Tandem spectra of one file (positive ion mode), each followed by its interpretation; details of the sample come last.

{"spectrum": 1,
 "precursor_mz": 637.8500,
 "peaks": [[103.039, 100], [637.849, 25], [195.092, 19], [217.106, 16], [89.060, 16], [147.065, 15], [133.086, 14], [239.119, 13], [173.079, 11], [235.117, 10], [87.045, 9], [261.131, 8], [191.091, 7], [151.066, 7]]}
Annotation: By mass alone: 103.039 C4H7O3+, 89.060 C4H9O2+, 87.045 C4H7O2+. Often a marker: 89.060 (polyethylene glycol unit); isomers are possible. RT = 4.1 min

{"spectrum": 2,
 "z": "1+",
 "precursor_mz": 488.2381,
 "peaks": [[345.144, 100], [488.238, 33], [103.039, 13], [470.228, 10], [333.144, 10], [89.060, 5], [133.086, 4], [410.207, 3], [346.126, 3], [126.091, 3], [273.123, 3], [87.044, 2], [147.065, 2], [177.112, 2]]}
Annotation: By mass alone: 103.039 C4H7O3+, 89.060 C4H9O2+. RT = 4.0 min

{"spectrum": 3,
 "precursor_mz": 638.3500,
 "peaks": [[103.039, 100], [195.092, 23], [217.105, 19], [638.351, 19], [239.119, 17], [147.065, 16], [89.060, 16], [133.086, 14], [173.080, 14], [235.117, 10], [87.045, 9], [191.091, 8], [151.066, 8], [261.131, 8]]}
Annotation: By mass alone: 103.039 C4H7O3+, 89.060 C4H9O2+, 87.045 C4H7O2+. Often a marker: 89.060 (polyethylene glycol unit); isomers are possible. RT = 4.1 min

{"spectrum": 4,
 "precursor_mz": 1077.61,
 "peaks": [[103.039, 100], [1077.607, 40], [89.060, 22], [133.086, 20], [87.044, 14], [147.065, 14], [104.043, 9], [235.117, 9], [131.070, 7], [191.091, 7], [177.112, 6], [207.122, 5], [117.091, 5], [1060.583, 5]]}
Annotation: By mass alone: 103.039 C4H7O3+, 89.060 C4H9O2+, 87.044 C4H7O2+. Often a marker: 89.060 (polyethylene glycol unit); isomers are possible. RT = 4.0 min

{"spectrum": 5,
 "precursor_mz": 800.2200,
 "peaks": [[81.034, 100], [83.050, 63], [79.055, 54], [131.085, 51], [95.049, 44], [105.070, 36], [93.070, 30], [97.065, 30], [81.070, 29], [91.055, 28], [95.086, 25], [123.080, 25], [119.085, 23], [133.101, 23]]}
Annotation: By mass alone: 133.101 C10H13+, 131.085 C10H11+, 119.085 C9H11+, 105.070 C8H9+, 95.086 C7H11+, 93.070 C7H9+, 91.055 C7H7+, 81.070 C6H9+, 79.055 C6H7+. Often a marker: 91.055 (benzyl or tropylium); isomers are possible. RT = 4.0 min

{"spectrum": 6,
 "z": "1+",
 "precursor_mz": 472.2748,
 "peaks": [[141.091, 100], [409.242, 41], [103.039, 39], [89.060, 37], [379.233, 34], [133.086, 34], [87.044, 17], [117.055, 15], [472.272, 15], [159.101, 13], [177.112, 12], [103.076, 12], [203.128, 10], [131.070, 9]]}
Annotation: By mass alone: 117.055 C5H9O3+, 103.039 C4H7O3+, 89.060 C4H9O2+, 87.044 C4H7O2+. Often a marker: 89.060 (polyethylene glycol unit); isomers are possible. RT = 4.1 min

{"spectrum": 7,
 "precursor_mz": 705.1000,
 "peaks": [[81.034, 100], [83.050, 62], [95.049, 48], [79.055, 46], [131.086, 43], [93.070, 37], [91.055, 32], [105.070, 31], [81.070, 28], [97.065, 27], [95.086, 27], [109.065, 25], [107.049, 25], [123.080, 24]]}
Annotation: By mass alone: 131.086 C10H11+, 105.070 C8H9+, 95.086 C7H11+, 93.070 C7H9+, 91.055 C7H7+, 81.070 C6H9+, 79.055 C6H7+. Often a marker: 91.055 (benzyl or tropylium); isomers are possible. RT = 4.0 min

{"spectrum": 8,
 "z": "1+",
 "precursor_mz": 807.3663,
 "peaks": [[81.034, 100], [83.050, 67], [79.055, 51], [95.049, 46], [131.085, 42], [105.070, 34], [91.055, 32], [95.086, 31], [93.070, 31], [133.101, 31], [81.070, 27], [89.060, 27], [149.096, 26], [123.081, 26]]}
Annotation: By mass alone: 133.101 C10H13+, 131.085 C10H11+, 105.070 C8H9+, 95.086 C7H11+, 93.070 C7H9+, 91.055 C7H7+, 89.060 C4H9O2+, 81.070 C6H9+, 79.055 C6H7+. Often a marker: 91.055 (benzyl or tropylium), 89.060 (polyethylene glycol unit); isomers are possible. RT = 4.0 min

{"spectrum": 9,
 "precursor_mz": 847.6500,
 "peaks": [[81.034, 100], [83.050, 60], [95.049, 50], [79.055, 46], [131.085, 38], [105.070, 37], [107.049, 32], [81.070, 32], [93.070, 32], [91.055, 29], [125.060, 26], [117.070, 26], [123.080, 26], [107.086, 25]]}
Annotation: By mass alone: 131.085 C10H11+, 117.070 C9H9+, 107.086 C8H11+, 105.070 C8H9+, 93.070 C7H9+, 91.055 C7H7+, 81.070 C6H9+, 79.055 C6H7+. Often a marker: 91.055 (benzyl or tropylium); isomers are possible. RT = 4.1 min

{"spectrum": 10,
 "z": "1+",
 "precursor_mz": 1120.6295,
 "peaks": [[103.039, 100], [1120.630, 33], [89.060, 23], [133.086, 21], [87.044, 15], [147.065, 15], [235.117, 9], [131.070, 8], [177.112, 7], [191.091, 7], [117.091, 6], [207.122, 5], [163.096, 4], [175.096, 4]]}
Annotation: By mass alone: 103.039 C4H7O3+, 89.060 C4H9O2+, 87.044 C4H7O2+. Often a marker: 89.060 (polyethylene glycol unit); isomers are possible. RT = 4.0 min

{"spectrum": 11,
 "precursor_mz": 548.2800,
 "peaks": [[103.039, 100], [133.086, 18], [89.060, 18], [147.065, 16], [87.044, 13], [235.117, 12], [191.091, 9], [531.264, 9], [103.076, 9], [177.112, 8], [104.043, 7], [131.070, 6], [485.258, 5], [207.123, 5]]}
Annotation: By mass alone: 103.039 C4H7O3+, 89.060 C4H9O2+, 87.044 C4H7O2+. Often a marker: 89.060 (polyethylene glycol unit); isomers are possible. RT = 4.0 min

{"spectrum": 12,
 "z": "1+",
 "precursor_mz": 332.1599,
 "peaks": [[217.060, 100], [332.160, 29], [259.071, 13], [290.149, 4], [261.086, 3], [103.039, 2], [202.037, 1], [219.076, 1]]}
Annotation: No annotation. RT = 4.1 min

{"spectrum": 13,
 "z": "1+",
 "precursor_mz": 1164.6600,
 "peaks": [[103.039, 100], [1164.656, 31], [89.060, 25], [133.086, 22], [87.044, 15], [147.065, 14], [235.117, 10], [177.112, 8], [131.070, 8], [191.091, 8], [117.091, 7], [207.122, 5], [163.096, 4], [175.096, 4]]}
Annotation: By mass alone: 103.039 C4H7O3+, 89.060 C4H9O2+, 87.044 C4H7O2+. Often a marker: 89.060 (polyethylene glycol unit); isomers are possible. RT = 4.0 min

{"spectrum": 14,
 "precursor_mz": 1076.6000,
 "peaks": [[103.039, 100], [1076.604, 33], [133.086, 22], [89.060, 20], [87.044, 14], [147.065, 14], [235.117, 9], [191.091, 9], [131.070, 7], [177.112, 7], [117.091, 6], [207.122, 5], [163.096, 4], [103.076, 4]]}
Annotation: By mass alone: 103.039 C4H7O3+, 89.060 C4H9O2+, 87.044 C4H7O2+. Often a marker: 89.060 (polyethylene glycol unit); isomers are possible. RT = 4.0 min

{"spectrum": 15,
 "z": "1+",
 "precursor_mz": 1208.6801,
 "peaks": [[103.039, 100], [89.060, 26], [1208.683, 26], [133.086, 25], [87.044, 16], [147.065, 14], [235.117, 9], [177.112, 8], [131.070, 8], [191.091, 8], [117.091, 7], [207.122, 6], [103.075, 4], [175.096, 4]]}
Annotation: By mass alone: 103.039 C4H7O3+, 89.060 C4H9O2+, 87.044 C4H7O2+. Often a marker: 89.060 (polyethylene glycol unit); isomers are possible. RT = 4.1 min

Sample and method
Source: Homo sapiens
Instrument: Q Exactive
This injection: material: feces; method: Q Exactive
Data set: AMG SeedGrant
Keywords: fecal, American gut, uk gut
